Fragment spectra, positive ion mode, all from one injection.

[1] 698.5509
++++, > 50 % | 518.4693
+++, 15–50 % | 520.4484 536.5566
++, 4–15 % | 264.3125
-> Reads as inorganic or metal-containing ion. A better scan would help confirm this. Elutes at 50.4 min.

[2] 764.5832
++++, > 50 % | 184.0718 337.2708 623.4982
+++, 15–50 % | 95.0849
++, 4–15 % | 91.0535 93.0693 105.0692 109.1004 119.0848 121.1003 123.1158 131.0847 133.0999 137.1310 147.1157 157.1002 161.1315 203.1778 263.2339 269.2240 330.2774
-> Low-mass fragments fit 133.0999 C10H13+, 121.1003 C9H13+, 119.0848 C9H11+, 109.1004 C8H13+, 105.0692 C8H9+, 95.0849 C7H11+, 93.0693 C7H9+, 91.0535 C7H7+. Elutes at 50.6 min.

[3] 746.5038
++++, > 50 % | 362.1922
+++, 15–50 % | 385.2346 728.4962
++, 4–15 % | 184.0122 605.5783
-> Mass differences fit H2O to 728.4962. Tentative formulas, best first: C41H74NNaO7P+ (94% of fragment height). The first would be C41H74NO7P as [M+Na]+. Elutes at 50.9 min.

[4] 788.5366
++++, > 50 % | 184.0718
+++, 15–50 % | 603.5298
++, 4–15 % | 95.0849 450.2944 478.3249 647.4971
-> C42H79NO10P+; most likely C42H78NO10P as [M+H]+. No structure assigned. A better scan would help confirm this. Elutes at 50.9 min.

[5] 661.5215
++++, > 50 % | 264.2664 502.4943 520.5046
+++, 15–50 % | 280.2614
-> Mass differences fit C2H8NO4P to 520.5046. Likely the lipid PE-Cer 34:1;O2 (C36H73N2O6P, [M+H]+). Elutes at 50.9 min.

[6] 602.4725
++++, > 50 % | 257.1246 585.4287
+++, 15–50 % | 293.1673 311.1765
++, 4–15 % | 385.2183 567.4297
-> Tentative composition C37H64NO5+. Elutes at 50.9 min.

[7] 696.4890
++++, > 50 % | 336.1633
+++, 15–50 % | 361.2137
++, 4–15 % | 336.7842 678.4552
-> Composition C39H71NO7P+; not identified further. A better scan would help confirm this. Elutes at 50.9 min.

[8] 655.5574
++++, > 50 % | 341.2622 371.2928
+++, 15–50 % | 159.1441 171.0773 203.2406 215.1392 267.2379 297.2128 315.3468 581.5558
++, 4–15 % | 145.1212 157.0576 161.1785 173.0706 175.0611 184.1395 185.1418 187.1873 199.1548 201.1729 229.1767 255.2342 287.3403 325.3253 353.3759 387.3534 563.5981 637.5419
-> Composition C43H75O4+; not identified further. A better scan would help confirm this. Some main peaks are unassigned, so the spectrum may be mixed. Elutes at 51.5 min.

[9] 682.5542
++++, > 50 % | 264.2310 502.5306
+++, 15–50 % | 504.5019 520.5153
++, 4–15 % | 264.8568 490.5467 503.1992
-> Likely the lipid HexCer 34:1;O2 (C40H77NO8, [M+H-H2O]+). A better scan would help confirm this. Elutes at 51.5 min.

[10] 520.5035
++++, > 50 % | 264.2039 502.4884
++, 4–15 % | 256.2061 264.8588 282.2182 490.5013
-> Composition C34H66NO2+; not identified further. A better scan would help confirm this. Some main peaks are unassigned, so the spectrum may be mixed. Elutes at 51.6 min.

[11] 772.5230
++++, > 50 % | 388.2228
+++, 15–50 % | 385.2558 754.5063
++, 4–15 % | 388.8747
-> Composition C45H75NO7P+; not identified further. A better scan would help confirm this. Elutes at 51.9 min.

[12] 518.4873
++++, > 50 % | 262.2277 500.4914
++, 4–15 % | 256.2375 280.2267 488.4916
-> C34H64NO2+; most likely C34H65NO3 as [M+H-H2O]+. No structure assigned. A better scan would help confirm this. Elutes at 52.3 min.

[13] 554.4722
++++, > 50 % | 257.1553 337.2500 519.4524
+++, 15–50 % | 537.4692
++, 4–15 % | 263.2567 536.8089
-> Composition C33H64NO5+; not identified further. A better scan would help confirm this. Some main peaks are unassigned, so the spectrum may be mixed. Elutes at 52.3 min.

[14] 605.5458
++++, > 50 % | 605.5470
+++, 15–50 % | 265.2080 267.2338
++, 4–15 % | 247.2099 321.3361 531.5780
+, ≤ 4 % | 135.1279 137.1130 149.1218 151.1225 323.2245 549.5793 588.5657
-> Composition C39H73O4+; not identified further. A better scan would help confirm this. Elutes at 52.5 min.

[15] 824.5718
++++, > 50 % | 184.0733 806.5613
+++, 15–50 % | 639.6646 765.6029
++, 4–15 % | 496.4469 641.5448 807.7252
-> Mass differences fit H2O to 806.5613. C46H83NO9P+; most likely C46H82NO9P as [M+H]+. No structure assigned. Elutes at 52.6 min.

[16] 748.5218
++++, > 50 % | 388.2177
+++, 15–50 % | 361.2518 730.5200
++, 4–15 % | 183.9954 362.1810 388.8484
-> C43H75NO7P+; most likely C43H74NO7P as [M+H]+. No structure assigned. Likely class: Glycerophospholipids. A better scan would help confirm this. Elutes at 52.7 min.

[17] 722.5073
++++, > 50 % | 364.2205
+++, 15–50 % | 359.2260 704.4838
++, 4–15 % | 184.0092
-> Composition C41H73NO7P+; not identified further. A better scan would help confirm this. Elutes at 52.9 min.

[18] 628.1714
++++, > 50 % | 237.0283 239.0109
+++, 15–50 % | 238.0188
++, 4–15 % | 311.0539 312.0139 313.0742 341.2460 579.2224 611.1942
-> Tentative formulas, best first: C29H30N3O13+ (76% of fragment height). Elutes at 52.9 min.

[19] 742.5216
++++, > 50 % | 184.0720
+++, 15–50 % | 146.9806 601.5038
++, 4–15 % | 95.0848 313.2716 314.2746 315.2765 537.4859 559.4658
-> Mass differences fit C2H8NO4P to 601.5038. Tentative composition C41H75NO8P+. The selected precursor is its M+2 isotope peak. Elutes at 52.9 min.

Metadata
Source: Mus musculus
Study design: Lipidomics of mouse lungs during normal postnatal development, comparing post-natal day 7, day 14 and adult animals. Lipid fractions from a modified Folch extraction were analysed by LC-MS/MS.
Sample metadata: strain: C57BL/6J; method: LC-MS/MS lipidomics, HSS T3 column, Velos Orbitrap, positive mode; material: lung
Data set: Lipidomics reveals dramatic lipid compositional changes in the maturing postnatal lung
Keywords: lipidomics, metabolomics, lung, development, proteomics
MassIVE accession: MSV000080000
